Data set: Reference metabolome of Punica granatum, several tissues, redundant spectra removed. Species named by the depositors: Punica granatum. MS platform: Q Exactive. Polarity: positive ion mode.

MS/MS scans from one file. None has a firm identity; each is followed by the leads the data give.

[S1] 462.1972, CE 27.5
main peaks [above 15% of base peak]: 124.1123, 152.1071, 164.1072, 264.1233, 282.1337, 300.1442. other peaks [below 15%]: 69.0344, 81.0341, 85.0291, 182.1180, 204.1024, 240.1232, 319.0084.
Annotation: Likely formula C20H31NO11 ([M+H]+, ion C20H32NO11+). Confidence 0.85.
Peaks:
m/z 69.0344 C4H5O+
m/z 81.0341 C5H5O+
m/z 85.0291 C4H5O2+
m/z 124.1123 C8H14N+
m/z 152.1071 C9H14NO+
m/z 164.1072 C10H14NO+
m/z 182.1180 C10H16NO2+
m/z 204.1024 C12H14NO2+
m/z 240.1232 C12H18NO4+
m/z 264.1233 C14H18NO4+
m/z 282.1337 C14H20NO5+
m/z 300.1442 C14H22NO6+

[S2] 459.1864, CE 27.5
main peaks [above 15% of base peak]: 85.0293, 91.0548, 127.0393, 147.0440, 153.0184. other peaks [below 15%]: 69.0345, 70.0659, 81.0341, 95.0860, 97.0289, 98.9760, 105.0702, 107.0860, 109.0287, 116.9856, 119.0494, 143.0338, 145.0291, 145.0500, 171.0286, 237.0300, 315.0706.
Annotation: Likely formula C21H30O11 ([M+H]+, ion C21H31O11+). Confidence 0.84.
Structure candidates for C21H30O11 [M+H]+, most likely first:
CCCCCCCC(=O)OC1OC(COC(=O)c2cc(O)c(O)c(O)c2)C(O)C(O)C1O (in silico) 0.10
other 0.90
Peaks:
m/z 69.0345 C4H5O+
m/z 81.0341 C5H5O+
m/z 85.0293 C4H5O2+
m/z 91.0548 C7H7+
m/z 95.0860 C7H11+
m/z 97.0289 C5H5O2+
m/z 105.0702 C8H9+
m/z 107.0860 C8H11+
m/z 109.0287 C6H5O2+
m/z 119.0494 C8H7O+
m/z 127.0393 C6H7O3+
m/z 143.0338 C6H7O4+
m/z 145.0291 C9H5O2+
m/z 145.0500 C6H9O4+
m/z 147.0440 C9H7O2+
m/z 153.0184 C7H5O4+
m/z 171.0286 C7H7O5+

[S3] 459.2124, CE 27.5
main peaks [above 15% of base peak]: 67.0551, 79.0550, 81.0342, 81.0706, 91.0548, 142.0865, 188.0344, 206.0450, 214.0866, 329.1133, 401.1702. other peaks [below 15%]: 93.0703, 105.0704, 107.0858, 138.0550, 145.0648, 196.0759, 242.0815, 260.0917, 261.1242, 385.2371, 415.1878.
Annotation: By mass alone: 145.0648 C10H9O+, 142.0865 C7H12NO2+, 138.0550 C7H8NO2+, 107.0858 C8H11+, 105.0704 C8H9+, 93.0703 C7H9+, 91.0548 C7H7+. Often a marker: 91.0548 (benzyl or tropylium); isomers are possible. Candidate ion formulas, none certain: C24H31N2O7+ (77% of fragment height).

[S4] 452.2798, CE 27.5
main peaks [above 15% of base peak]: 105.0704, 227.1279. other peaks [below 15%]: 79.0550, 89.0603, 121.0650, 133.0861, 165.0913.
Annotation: Candidate ion formulas, none certain: C28H38NO4+ (73% of fragment height). Top candidate: [M+H]+ of C28H37NO4. Under C28H38NO4+: fragments: 227.1279 C12H19O4+, 165.0913 C10H13O2+, 121.0650 C8H9O+, 105.0704 C8H9+, 79.0550 C6H7+.

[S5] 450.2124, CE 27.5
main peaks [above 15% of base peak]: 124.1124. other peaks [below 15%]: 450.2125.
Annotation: Tentative composition C23H32NO8+. Confidence 0.74.
Peaks:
m/z 124.1124 C8H14N+
m/z 450.2125 precursor

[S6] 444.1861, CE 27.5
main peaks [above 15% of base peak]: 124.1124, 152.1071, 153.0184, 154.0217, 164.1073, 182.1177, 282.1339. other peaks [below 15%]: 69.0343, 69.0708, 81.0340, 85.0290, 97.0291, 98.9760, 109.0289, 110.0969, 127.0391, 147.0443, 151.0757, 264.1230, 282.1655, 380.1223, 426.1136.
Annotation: Losses from the precursor: C6H10O5 to 282.1339, C6H12O6 to 264.1230. Candidate ion formulas, none certain: C20H30NO10+ (75% of fragment height). Under C20H30NO10+: assigned ions: 282.1339 C14H20NO5+, 264.1230 C14H18NO4+, 182.1177 C10H16NO2+, 164.1073 C10H14NO+, 153.0184 C7H5O4+, 152.1071 C9H14NO+, 151.0757 C9H11O2+, 147.0443 C9H7O2+, 127.0391 C6H7O3+, 109.0289 C6H5O2+, 97.0291 C5H5O2+, 85.0290 C4H5O2+, 81.0340 C5H5O+, 69.0708 C5H9+, 69.0343 C4H5O+.

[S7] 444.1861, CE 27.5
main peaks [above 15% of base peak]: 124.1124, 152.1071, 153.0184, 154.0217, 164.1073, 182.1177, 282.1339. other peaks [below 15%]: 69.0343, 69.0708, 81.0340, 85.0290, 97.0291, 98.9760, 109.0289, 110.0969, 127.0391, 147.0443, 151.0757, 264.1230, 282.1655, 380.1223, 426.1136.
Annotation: Losses from the precursor: C6H10O5 to 282.1339, C6H12O6 to 264.1230. Candidate ion formulas, none certain: C20H30NO10+ (75% of fragment height). Under C20H30NO10+: fragments: 282.1339 C14H20NO5+, 264.1230 C14H18NO4+, 182.1177 C10H16NO2+, 164.1073 C10H14NO+, 153.0184 C7H5O4+, 152.1071 C9H14NO+, 151.0757 C9H11O2+, 147.0443 C9H7O2+, 127.0391 C6H7O3+, 109.0289 C6H5O2+, 97.0291 C5H5O2+, 85.0290 C4H5O2+, 81.0340 C5H5O+, 69.0708 C5H9+, 69.0343 C4H5O+.

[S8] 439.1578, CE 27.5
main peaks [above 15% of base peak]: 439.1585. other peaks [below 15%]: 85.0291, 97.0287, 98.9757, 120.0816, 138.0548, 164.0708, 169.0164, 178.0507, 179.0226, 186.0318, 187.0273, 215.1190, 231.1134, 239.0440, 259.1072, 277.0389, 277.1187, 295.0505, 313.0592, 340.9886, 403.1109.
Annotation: By mass alone: 138.0548 C7H8NO2+, 97.0287 C5H5O2+.
